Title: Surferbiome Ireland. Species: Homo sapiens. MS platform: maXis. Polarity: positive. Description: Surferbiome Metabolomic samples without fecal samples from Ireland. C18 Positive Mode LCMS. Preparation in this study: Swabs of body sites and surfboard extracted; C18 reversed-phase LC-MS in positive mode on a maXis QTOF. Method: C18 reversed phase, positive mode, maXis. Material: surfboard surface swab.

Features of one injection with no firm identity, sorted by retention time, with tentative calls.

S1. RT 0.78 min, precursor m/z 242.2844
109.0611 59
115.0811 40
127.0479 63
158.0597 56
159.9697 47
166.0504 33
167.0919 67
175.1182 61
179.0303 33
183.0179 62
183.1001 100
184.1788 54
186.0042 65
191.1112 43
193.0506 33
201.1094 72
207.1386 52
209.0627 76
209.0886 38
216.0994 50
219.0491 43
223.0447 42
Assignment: Tentative composition C16H36N+. Some main peaks are unassigned, so the spectrum may be mixed.

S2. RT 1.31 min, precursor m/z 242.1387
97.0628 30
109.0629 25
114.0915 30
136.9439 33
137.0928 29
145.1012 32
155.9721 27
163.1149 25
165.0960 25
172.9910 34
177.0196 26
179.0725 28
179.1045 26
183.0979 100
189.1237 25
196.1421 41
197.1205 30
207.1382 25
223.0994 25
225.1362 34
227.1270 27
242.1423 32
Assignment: Tentative composition C12H20NO4+. Some main peaks are unassigned, so the spectrum may be mixed.

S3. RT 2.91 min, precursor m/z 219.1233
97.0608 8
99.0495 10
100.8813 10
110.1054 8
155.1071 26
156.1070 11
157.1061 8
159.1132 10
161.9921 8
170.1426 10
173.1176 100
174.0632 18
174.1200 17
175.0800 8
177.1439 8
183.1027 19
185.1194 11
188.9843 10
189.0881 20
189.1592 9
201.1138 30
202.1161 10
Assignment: Likely formula C10H18O5 ([M+H]+, ion C10H19O5+).
Assigned peaks: m/z 155.1071 C9H15O2+ (loss of CH2O2 + H2O) | m/z 173.1176 C9H17O3+ (loss of CH2O2) | m/z 183.1027 C10H15O3+ (loss of 2 H2O)
